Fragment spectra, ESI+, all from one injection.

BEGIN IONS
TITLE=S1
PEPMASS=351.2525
67.055 518 C5H7+
79.055 722 C6H7+
81.071 615 C6H9+
91.055 574 C7H7+
93.070 999 C7H9+
95.086 469 C7H11+
105.070 596 C8H9+
107.086 555 C8H11+
119.086 551 C9H11+
121.101 457 C9H13+
133.101 480 C10H13+
147.117 495 C11H15+
259.206 936 C18H27O+ loss of C3H8O3
351.253 602 precursor
END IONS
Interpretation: Likely formula C21H34O4 ([M+H]+, ion C21H35O4+). (p = 0.93). CE 27.5.

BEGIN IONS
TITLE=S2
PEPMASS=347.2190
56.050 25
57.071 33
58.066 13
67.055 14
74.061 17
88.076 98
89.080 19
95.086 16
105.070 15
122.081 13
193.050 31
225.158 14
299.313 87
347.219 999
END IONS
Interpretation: Low-mass fragments fit 122.081 C4H12NO3+, 105.070 C8H9+, 95.086 C7H11+. No formula scored well. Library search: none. CE 27.5.

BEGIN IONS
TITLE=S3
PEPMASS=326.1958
72.081 41 C4H10N+
84.045 74 C4H6NO+
85.029 116 C4H5O2+
93.070 59 C7H9+
98.985 105
108.081 230 C7H10N+
122.097 126 C8H12N+
135.117 48 C10H15+
136.112 37
150.128 264 C10H16N+
151.136 92
152.143 75 C10H18N+
282.170 999 C15H24NO4+ loss of C2H4O
326.196 607 precursor
END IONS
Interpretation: Tentative composition C17H28NO5+. The call may need more than this one scan. (p = 0.59). CE 27.5.

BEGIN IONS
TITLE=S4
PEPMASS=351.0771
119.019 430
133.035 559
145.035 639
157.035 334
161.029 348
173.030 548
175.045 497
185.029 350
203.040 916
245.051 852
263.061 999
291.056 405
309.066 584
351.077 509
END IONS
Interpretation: Losses from the precursor: C2H2O to 309.066, C2H4O2 to 291.056, C6H8O6 to 175.045. No formula scored well. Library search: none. CE 27.5.

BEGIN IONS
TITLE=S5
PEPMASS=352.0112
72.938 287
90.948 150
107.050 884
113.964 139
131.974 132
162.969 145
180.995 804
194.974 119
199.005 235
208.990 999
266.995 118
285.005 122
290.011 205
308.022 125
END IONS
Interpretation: Likely iron adduct ion: FeC13H14NO7+. (p = 0.80). CE 27.5.

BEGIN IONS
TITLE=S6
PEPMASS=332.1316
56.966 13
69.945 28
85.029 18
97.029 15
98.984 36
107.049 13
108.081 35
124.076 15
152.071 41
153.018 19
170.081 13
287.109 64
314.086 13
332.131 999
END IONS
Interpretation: Losses from the precursor: CH3NO to 287.109. Low-mass fragments fit 170.081 C8H12NO3+, 152.071 C8H10NO2+, 124.076 C7H10NO+, 108.081 C7H10N+, 107.049 C7H7O+, 97.029 C5H5O2+. No formula scored well. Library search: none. CE 27.5.

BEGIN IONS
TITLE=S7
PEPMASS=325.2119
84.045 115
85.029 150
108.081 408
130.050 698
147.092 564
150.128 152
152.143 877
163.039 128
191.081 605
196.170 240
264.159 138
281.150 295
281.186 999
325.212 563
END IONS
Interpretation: Losses from the precursor: C5H7NO3 to 196.170. Low-mass fragments fit 152.143 C10H18N+, 150.128 C10H16N+, 147.092 C9H11N2+, 130.050 C5H8NO3+, 108.081 C7H10N+. No formula scored well. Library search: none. CE 27.5.

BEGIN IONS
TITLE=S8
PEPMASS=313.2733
55.055 93 C4H7+
57.034 220 C3H5O+
57.071 637 C4H9+
67.055 130 C5H7+
69.071 115 C5H9+
71.086 420 C5H11+
81.071 159 C6H9+
83.086 141 C6H11+
85.102 247 C6H13+
95.086 250 C7H11+
97.102 70 C7H13+
109.101 113 C8H13+
123.117 55 C9H15+
313.273 999 precursor
END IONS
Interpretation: Probably MG 16:0, C19H38O4, as [M+H-H2O]+. (p = 0.84). CE 27.5.

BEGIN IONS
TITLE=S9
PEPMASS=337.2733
55.055 398 C4H7+
57.034 252 C3H5O+
67.055 922 C5H7+
69.071 522 C5H9+
79.055 252 C6H7+
81.071 865 C6H9+
83.086 220 C6H11+
91.055 151 C7H7+
93.070 233 C7H9+
95.086 615 C7H11+
97.102 111 C7H13+
107.086 123 C8H11+
109.101 236 C8H13+
337.273 999 precursor
END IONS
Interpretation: Probably MG 18:2, C21H38O4, as [M+H-H2O]+. (p = 0.70). CE 27.5.

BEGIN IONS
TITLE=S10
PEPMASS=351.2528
67.055 574 C5H7+
79.055 642 C6H7+
81.071 577 C6H9+
91.055 479 C7H7+
93.070 999 C7H9+
95.086 456 C7H11+
105.070 557 C8H9+
107.086 579 C8H11+
119.086 516 C9H11+
121.101 450 C9H13+
135.117 440 C10H15+
147.117 490 C11H15+
259.206 957 C18H27O+ loss of C3H8O3
351.253 636 precursor
END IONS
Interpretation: Likely formula C21H34O4 ([M+H]+, ion C21H35O4+). (p = 0.93). CE 27.5.

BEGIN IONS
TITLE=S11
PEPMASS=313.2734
55.055 95 C4H7+
57.034 213 C3H5O+
57.071 678 C4H9+
67.055 126 C5H7+
69.071 119 C5H9+
71.086 413 C5H11+
81.070 183 C6H9+
83.086 137 C6H11+
85.102 234 C6H13+
95.086 268 C7H11+
97.102 75 C7H13+
109.102 124 C8H13+
257.247 70 C16H33O2+ loss of C3H4O
313.273 999 precursor
END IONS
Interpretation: Probably MG 16:0, C19H38O4, as [M+H-H2O]+. (p = 0.84). CE 27.5.

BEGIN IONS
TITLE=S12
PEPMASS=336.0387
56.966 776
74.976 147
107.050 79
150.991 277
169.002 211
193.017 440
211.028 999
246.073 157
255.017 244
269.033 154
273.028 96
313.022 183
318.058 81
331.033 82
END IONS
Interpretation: Likely calcium adduct ion: CaC13H14NO7+. (p = 0.75). CE 27.5.

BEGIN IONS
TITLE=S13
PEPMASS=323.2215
67.055 662 C5H7+
79.055 457 C6H7+
81.071 679 C6H9+
91.055 476 C7H7+
93.070 516 C7H9+
95.086 422 C7H11+
105.070 486 C8H9+
107.086 417 C8H11+
109.102 419 C8H13+
133.101 623 C10H13+
151.112 503 C10H15O+
273.185 430 C18H25O2+ loss of CH6O2
291.195 999 C18H27O3+ loss of CH4O
323.224 368 precursor
END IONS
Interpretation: Tentatively the lipid FA 18:4;O2 methyl ester (C19H30O4, [M+H]+). (p = 0.52). CE 27.5.

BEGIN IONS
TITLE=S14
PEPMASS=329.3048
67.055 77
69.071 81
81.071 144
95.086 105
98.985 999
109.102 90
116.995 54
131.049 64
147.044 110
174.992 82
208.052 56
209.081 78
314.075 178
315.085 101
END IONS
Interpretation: Likely formula C20H40O3 ([M+H]+, ion C20H41O3+). Some main peaks are unassigned, so the spectrum may be mixed. CE 27.5.

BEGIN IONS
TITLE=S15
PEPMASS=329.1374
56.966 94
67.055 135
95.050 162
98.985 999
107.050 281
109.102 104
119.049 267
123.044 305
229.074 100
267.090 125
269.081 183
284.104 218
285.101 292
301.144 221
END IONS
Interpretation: Losses from the precursor: CO to 301.144. Low-mass fragments fit 123.044 C7H7O2+, 109.102 C8H13+, 107.050 C7H7O+, 95.050 C6H7O+. No formula scored well. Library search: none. CE 27.5.

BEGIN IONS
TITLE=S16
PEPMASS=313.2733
55.055 84 C4H7+
57.034 227 C3H5O+
57.071 659 C4H9+
67.055 120 C5H7+
69.071 122 C5H9+
71.086 440 C5H11+
81.071 161 C6H9+
83.086 130 C6H11+
85.102 225 C6H13+
95.086 228 C7H11+
97.102 59 C7H13+
109.102 100 C8H13+
257.247 52 C16H33O2+ loss of C3H4O
313.273 999 precursor
END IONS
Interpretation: Probably MG 16:0, C19H38O4, as [M+H-H2O]+. (p = 0.84). CE 27.5.

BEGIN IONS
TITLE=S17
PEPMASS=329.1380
84.081 92
98.985 872
107.050 95 C7H7O+
121.029 187 C7H5O2+
123.044 86 C7H7O2+
131.049 999 C9H7O+
133.065 94 C9H9O+
147.044 131 C9H7O2+
174.992 72
197.081 131 C10H13O4+
209.081 767 C11H13O4+
241.122 96 C16H17O2+ loss of C3H4O3
269.117 101 C17H17O3+ loss of C2H4O2
329.138 224 precursor
END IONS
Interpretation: Likely formula C19H20O5 ([M+H]+, ion C19H21O5+). (p = 0.73). CE 27.5.

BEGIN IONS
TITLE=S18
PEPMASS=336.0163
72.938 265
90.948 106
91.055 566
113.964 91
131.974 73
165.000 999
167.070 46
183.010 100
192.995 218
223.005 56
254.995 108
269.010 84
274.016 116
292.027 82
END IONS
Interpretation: Likely iron adduct ion: FeC13H14NO6+. (p = 0.72). CE 27.5.

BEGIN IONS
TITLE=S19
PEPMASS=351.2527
67.055 460 C5H7+
79.055 683 C6H7+
81.071 639 C6H9+
91.055 575 C7H7+
93.070 978 C7H9+
105.070 556 C8H9+
107.086 536 C8H11+
119.086 610 C9H11+
121.101 461 C9H13+
133.101 475 C10H13+
147.117 499 C11H15+
241.195 430 C18H25+
259.206 999 C18H27O+ loss of C3H8O3
351.253 720 precursor
END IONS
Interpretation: Likely formula C21H34O4 ([M+H]+, ion C21H35O4+). (p = 0.93). CE 27.5.

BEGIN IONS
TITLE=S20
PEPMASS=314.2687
55.055 28 C4H7+
58.066 23 C3H8N+
67.055 34 C5H7+
69.071 28 C5H9+
70.066 24 C4H8N+
79.055 31 C6H7+
81.071 27 C6H9+
93.071 25 C7H9+
95.086 31 C7H11+
96.081 55 C6H10N+
153.018 254
278.248 119 C18H32NO+ loss of 2 H2O
296.258 171 C18H34NO2+ loss of H2O
314.269 999 precursor
END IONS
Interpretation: Likely formula C18H35NO3 ([M+H]+, ion C18H36NO3+). (p = 0.81). CE 27.5.

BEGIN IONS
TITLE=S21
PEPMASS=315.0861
83.013 17 C4H3O2+
107.050 15 C7H7O+
121.029 69 C7H5O2+
137.060 12 C8H9O2+
147.044 11 C9H7O2+
153.018 61 C7H5O4+
181.049 86 C9H9O4+
193.050 38 C10H9O4+
195.065 69 C10H11O4+
241.086 21 C15H13O3+ loss of C2H2O3
269.079 12
286.084 18 C16H14O5+•
313.071 15
315.086 999 precursor
END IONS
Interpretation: Tentatively Cc1c(O)c(C)c2oc(-c3ccc(O)cc3)c(O)c(=O)c2c1O or a related isomer (C17H14O6, [M+H]+). Class: Flavonoids. (p = 0.52). CE 27.5.
Ranked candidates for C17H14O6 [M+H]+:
  Cc1c(O)c(C)c2oc(-c3ccc(O)cc3)c(O)c(=O)c2c1O, p=0.35
  other, p=0.65

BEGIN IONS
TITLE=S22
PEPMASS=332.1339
61.029 31
69.034 72 C4H5O+
85.029 78 C4H5O2+
97.029 32
106.066 50 C7H8N+
108.081 999 C7H10N+
123.068 42
124.076 181 C7H10NO+
134.060 119 C8H8NO+
136.076 142 C8H10NO+
152.071 709 C8H10NO2+
170.081 71 C8H12NO3+
314.123 353 C14H20NO7+ loss of H2O
332.134 491 precursor
END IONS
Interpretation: Tentatively Pyridoxine + O-Hex, Cc1ncc(COC2OC(CO)C(O)C(O)C2O)c(CO)c1O or a related isomer (C14H21NO8, [M+H]+). Class: Pyridines and derivatives. (p = 0.68). CE 27.5.
Ranked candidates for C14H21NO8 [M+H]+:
  Pyridoxine + O-Hex, Cc1ncc(COC2OC(CO)C(O)C(O)C2O)c(CO)c1O, p=0.24
  Cc1ncc(COCC2OC(O)C(O)C(O)C2O)c(CO)c1O, p=0.06
  Cc1ncc(COC2(CO)OC(CO)C(O)C2O)c(CO)c1O, p=0.04
  other, p=0.66

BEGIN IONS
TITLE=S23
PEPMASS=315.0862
83.013 17 C4H3O2+
107.049 14 C7H7O+
121.029 65 C7H5O2+
137.060 13 C8H9O2+
153.018 58 C7H5O4+
167.034 11 C8H7O4+
181.049 84 C9H9O4+
193.049 35 C10H9O4+
195.065 83 C10H11O4+
241.086 19 C15H13O3+ loss of C2H2O3
269.080 11 C16H13O4+ loss of CH2O2
286.084 17 C16H14O5+•
313.070 15
315.086 999 precursor
END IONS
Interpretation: Tentatively Cc1c(O)c(C)c2oc(-c3ccc(O)cc3)c(O)c(=O)c2c1O or a related isomer (C17H14O6, [M+H]+). Class: Flavonoids. (p = 0.52). CE 27.5.
Ranked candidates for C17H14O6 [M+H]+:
  Cc1c(O)c(C)c2oc(-c3ccc(O)cc3)c(O)c(=O)c2c1O, p=0.35
  other, p=0.65

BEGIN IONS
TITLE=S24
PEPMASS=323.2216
57.034 277 C3H5O+
67.055 235 C5H7+
79.055 127 C6H7+
81.070 152 C6H9+
85.065 286 C5H9O+
91.055 93 C7H7+
93.070 97 C7H9+
95.050 349 C6H7O+
109.065 271 C7H9O+
113.060 999 C6H9O2+
135.080 251 C9H11O+
217.159 89 C15H21O+
273.185 130 C18H25O2+ loss of CH6O2
291.195 387 C18H27O3+ loss of CH4O
END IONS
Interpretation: Tentatively the lipid FA 18:4;O2 methyl ester (C19H30O4, [M+H]+). (p = 0.54). CE 27.5.

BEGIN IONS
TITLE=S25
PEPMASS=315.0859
83.013 20 C4H3O2+
107.050 11 C7H7O+
121.029 70 C7H5O2+
137.060 13 C8H9O2+
147.044 11 C9H7O2+
181.049 91 C9H9O4+
193.050 37 C10H9O4+
195.065 19 C10H11O4+
198.068 9
241.086 23 C15H13O3+ loss of C2H2O3
269.080 13 C16H13O4+ loss of CH2O2
286.083 18 C16H14O5+•
313.070 15
315.086 999 precursor
END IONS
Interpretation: Tentatively Cc1c(O)c(C)c2oc(-c3ccc(O)cc3)c(O)c(=O)c2c1O or a related isomer (C17H14O6, [M+H]+). Class: Flavonoids. (p = 0.52). CE 27.5.
Ranked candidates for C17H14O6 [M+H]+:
  Cc1c(O)c(C)c2oc(-c3ccc(O)cc3)c(O)c(=O)c2c1O, p=0.35
  other, p=0.65

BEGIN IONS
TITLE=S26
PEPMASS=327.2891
55.055 126 C4H7+
67.055 167 C5H7+
69.071 209 C5H9+
79.055 104 C6H7+
81.071 339 C6H9+
83.086 110 C6H11+
93.070 125 C7H9+
95.086 301 C7H11+
98.985 999
107.086 96 C8H11+
109.102 189 C8H13+
123.117 85 C9H15+
174.992 98
313.071 215
END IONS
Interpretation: Likely formula C20H38O3 ([M+H]+, ion C20H39O3+). (p = 0.87). CE 27.5.

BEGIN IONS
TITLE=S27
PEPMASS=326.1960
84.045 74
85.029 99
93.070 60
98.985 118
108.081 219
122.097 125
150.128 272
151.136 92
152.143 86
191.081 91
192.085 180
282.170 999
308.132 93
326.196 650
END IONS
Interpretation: Formula candidates: C17H28NO5+ (score 0.57, explains 54%). Under C17H28NO5+: main product ions: 282.170 C15H24NO4+, 152.143 C10H18N+, 150.128 C10H16N+, 122.097 C8H12N+, 108.081 C7H10N+, 93.070 C7H9+, 85.029 C4H5O2+, 84.045 C4H6NO+. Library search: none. CE 27.5.

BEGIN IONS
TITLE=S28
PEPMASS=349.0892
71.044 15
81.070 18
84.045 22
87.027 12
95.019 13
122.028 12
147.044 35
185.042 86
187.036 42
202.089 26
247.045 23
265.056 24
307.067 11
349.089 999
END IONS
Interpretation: Losses from the precursor: C6H10O5 to 187.036. Low-mass fragments fit 81.070 C6H9+. No formula scored well. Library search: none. CE 27.5.

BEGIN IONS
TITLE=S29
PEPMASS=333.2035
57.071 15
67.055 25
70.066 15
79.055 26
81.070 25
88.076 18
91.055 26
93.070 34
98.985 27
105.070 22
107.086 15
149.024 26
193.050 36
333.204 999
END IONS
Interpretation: Low-mass fragments fit 107.086 C8H11+, 105.070 C8H9+, 93.070 C7H9+. No formula scored well. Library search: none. CE 27.5.

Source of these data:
Source given for the study: Cheniella glauca
Instrument: Q Exactive
Data set: Reference metabolome of Cheniella glauca, several tissues, redundant spectra removed
